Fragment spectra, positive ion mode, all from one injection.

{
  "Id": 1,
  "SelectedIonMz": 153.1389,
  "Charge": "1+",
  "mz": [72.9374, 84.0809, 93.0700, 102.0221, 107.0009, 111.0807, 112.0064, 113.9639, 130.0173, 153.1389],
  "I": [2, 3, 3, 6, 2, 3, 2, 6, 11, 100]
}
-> Ion formula C9H17N2+; adduct and structure open. Another ion of the same compound would help confirm this. Eluted at 2.6 min.

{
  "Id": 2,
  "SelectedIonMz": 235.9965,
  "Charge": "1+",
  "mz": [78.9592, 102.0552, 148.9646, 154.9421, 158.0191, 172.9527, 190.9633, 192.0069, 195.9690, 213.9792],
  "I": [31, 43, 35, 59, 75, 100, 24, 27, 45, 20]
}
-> Reads as inorganic or metal-containing ion. Eluted at 0.7 min.

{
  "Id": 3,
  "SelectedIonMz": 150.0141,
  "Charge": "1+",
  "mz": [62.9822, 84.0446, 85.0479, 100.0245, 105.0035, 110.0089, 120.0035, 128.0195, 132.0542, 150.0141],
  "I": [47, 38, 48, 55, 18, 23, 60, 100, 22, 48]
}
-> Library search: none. No formula scored well. Precursor loses CH2O to 120.0035. Eluted at 0.6 min.

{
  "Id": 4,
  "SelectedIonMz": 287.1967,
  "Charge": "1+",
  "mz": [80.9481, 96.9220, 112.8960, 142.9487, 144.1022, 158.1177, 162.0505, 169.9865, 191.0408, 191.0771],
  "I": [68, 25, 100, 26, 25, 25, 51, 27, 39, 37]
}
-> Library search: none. No formula scored well. Fragments with one fitting formula: 158.1177 C8H16NO2+, 144.1022 C7H14NO2+. Eluted at 0.7 min.

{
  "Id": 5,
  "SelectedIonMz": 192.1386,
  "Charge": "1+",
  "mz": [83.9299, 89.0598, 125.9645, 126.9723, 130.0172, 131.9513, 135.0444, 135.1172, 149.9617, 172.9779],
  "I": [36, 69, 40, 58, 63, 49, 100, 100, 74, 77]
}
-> Best ion formula, uncertain: C12H18NO+. A better scan would help confirm this. Much of the strong signal is not assigned to this ion. Eluted at 9.7 min.

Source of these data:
Organism or sample type: Rattus norvegicus
Acquired on: Q Exactive
This injection: sex: male
Dataset: Nicotine Feeding Response Metabolomics
Keywords: nicotine, untargetted metabolomics
MassIVE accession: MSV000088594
